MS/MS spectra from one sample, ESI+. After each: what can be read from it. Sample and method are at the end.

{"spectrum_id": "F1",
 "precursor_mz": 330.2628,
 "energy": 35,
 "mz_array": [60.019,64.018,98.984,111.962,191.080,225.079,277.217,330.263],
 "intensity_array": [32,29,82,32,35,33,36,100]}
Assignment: Ion formula C18H36NO4+; adduct and structure open. A better scan would help confirm this. Observed at 207 s.

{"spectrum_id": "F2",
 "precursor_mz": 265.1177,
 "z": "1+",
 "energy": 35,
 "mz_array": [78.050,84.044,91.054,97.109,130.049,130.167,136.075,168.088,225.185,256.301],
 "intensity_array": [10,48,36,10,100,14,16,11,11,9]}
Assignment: [M+H]+ of C13H16N2O4, probably Phenylacetylglutamine, NC(=O)CCC(NC(=O)Cc1ccccc1)C(=O)O. Class: Carboxylic acids and derivatives. Confidence 0.72. Observed at 211 s.
Chance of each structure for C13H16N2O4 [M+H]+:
0.72 Phenylacetylglutamine, NC(=O)CCC(NC(=O)Cc1ccccc1)C(=O)O
0.28 not listed
Peak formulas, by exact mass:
84.044 C4H6NO+
91.054 C7H7+ benzyl/tropylium
130.049 C5H8NO3+ (*C(CCC(N)=O)C(=O)O)
136.075 C8H10NO+ (*NC(=O)Cc1ccccc1)

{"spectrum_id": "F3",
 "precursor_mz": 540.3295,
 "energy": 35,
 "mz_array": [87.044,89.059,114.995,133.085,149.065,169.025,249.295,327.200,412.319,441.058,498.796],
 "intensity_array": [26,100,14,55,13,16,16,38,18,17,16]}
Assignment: No annotation. The spectrum may be mixed. Observed at 211 s.

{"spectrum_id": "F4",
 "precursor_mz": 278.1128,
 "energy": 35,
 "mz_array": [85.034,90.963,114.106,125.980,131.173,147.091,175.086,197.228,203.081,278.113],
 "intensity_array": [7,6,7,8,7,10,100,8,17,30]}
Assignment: Ion C13H16N3O4+, likely [M+H]+ of C13H15N3O4; structure open. Class: Carboxylic acids and derivatives. Confidence 0.74. Observed at 212 s.
Peak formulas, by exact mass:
147.091 C9H11N2+
175.086 C10H11N2O+
203.081 C11H11N2O2+ loss of C2H5NO2
278.113 C13H16N3O4+ (precursor)

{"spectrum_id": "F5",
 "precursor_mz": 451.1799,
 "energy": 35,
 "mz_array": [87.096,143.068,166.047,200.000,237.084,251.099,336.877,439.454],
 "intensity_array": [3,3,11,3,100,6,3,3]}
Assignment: Ion C18H28N4NaO8+, likely [2M+Na]+ of C9H14N2O4; structure open. Another ion of the same compound would help confirm this. Confidence 0.80. Observed at 218 s.
Peak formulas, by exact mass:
166.047 C6H9NNaO3+
237.084 C9H14N2NaO4+
251.099 C10H16N2NaO4+

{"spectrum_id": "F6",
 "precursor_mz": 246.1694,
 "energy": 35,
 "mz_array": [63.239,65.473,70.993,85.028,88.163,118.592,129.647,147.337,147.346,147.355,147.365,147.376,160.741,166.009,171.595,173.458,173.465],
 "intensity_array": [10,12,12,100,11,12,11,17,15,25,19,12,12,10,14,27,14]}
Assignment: Ion formula C12H24NO4+; adduct and structure open. Some main peaks are unassigned, so the spectrum may be mixed. Observed at 225 s.

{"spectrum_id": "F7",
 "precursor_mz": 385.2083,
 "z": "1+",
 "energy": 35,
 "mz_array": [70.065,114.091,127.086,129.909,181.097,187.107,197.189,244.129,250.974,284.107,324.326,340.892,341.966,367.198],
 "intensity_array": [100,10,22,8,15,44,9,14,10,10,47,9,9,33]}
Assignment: Precursor loses H2O to 367.198. Observed at 226 s.

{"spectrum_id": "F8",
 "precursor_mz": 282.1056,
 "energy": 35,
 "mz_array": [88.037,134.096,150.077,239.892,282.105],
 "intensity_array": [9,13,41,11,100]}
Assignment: Best ion formula, uncertain: C10H17N3NaO5+. Another ion of the same compound would help confirm this. Observed at 242 s.

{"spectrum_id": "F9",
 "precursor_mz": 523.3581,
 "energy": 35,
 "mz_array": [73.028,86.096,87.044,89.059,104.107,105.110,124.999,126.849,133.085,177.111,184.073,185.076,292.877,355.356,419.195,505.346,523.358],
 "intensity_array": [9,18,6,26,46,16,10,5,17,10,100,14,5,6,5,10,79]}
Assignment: Ion formula C26H53NO7P+; adduct and structure open. Class: Glycerophospholipids. The selected precursor is its M+1 isotope peak. Confidence 0.98. The spectrum may be mixed. Observed at 244 s.

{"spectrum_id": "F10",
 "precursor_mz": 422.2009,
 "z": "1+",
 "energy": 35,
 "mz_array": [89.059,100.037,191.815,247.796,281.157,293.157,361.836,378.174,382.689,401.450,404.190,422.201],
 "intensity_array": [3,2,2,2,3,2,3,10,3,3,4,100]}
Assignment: Precursor loses H2O to 404.190, C5H7NO3 to 293.157. Observed at 277 s.

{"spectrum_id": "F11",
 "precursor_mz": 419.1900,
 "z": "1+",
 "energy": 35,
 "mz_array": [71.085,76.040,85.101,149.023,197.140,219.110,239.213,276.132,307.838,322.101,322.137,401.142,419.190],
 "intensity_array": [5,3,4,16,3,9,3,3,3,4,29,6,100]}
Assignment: Ion C18H28N4NaO6+, likely [M+Na]+ of C18H28N4O6; structure open. Class: Polypeptides. Another ion of the same compound would help confirm this. Confidence 0.89. Observed at 279 s.
Peak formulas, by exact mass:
71.085 C5H11+
76.040 C2H6NO2+
85.101 C6H13+
149.023 C8H5O3+
219.110 C10H16N2NaO2+
322.101 C14H16N3O6+ loss of C4H12NNa
322.137 C13H21N3NaO5+ loss of C5H7NO
419.190 C18H28N4NaO6+ (precursor)

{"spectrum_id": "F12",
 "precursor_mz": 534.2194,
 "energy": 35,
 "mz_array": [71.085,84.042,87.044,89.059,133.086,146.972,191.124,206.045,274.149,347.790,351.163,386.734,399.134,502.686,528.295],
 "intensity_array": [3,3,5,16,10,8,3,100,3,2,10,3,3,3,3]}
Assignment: No confident match or formula. The spectrum may be mixed. Observed at 297 s.

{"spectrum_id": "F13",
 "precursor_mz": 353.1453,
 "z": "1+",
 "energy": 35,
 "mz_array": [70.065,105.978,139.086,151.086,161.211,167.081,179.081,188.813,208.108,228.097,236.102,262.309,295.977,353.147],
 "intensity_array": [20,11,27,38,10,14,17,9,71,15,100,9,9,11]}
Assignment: Formula candidates: C15H21N4O6+ 0.60. Top candidate: [M+H]+ of C15H20N4O6. If C15H21N4O6+: fragment formulas: 236.102 C11H14N3O3+, 228.097 C9H14N3O4+, 208.108 C10H14N3O2+, 179.081 C9H11N2O2+, 167.081 C8H11N2O2+, 151.086 C8H11N2O+, 139.086 C7H11N2O+, 70.065 C4H8N+. Observed at 306 s.

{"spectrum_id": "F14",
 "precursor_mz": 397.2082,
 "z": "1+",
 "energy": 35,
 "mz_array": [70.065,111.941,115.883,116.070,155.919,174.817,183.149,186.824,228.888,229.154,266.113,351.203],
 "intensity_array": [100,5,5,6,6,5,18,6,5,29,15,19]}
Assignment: Ion C18H29N4O6+, likely [M+H]+ of C18H28N4O6; structure open. Class: Polypeptides. Confidence 0.89. Observed at 308 s.
Chance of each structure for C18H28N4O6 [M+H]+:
0.11 CCC(C)C(NC(=O)C1CCCN1C(=O)CNC(=O)C1CCC(=O)N1)C(=O)O (in silico)
0.03 CC(C)CC(NC(=O)C1CCCN1C(=O)CNC(=O)C1CCC(=O)N1)C(=O)O (in silico)
0.86 not listed
Peak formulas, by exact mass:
70.065 C4H8N+
116.070 C5H10NO2+
183.149 C10H19N2O+
229.154 C11H21N2O3+
266.113 C12H16N3O4+

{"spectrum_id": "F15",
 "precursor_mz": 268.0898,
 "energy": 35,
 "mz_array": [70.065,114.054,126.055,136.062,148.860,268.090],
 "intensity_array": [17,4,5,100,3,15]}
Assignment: Unassigned. The spectrum may be mixed. Observed at 334 s.

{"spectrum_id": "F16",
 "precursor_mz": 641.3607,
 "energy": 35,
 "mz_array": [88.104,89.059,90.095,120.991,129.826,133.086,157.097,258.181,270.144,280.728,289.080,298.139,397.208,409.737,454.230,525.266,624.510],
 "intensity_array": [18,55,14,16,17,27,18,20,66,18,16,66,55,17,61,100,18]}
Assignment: Best ion formula, uncertain: C28H49N8O9+. Confidence 0.76. The spectrum may be mixed. Observed at 334 s.
Peak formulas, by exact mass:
89.059 C4H9O2+
133.086 C6H13O3+
157.097 C7H13N2O2+
258.181 C12H24N3O3+
289.080 C14H13N2O5+
397.208 C20H31NO7+•
454.230 C22H34N2O8+•
525.266 C23H37N6O8+

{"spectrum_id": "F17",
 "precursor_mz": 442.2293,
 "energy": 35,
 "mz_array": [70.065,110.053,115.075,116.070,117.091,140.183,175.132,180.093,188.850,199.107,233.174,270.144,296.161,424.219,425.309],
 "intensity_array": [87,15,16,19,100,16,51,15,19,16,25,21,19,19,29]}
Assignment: Unassigned. The spectrum may be mixed. Observed at 337 s.

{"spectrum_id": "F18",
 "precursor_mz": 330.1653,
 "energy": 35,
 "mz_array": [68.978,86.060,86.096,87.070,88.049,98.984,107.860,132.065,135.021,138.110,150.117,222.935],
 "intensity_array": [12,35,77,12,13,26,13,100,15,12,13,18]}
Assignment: Formula candidates: C14H24N3O6+ 0.10. Observed at 339 s.

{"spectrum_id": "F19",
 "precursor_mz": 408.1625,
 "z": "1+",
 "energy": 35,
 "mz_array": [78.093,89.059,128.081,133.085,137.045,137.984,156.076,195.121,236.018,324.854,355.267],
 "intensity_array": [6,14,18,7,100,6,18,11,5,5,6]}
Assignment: No annotation. Observed at 344 s.

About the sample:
Source: Homo sapiens
Acquired on: Obitrap ID-X Tribrid
Decomposition stage: Skeletonised
Clinical group: deceased body donor
Material: tibial bone
Time: 790 days post-mortem
Method: HILIC, positive ESI, metabolomics
Dataset: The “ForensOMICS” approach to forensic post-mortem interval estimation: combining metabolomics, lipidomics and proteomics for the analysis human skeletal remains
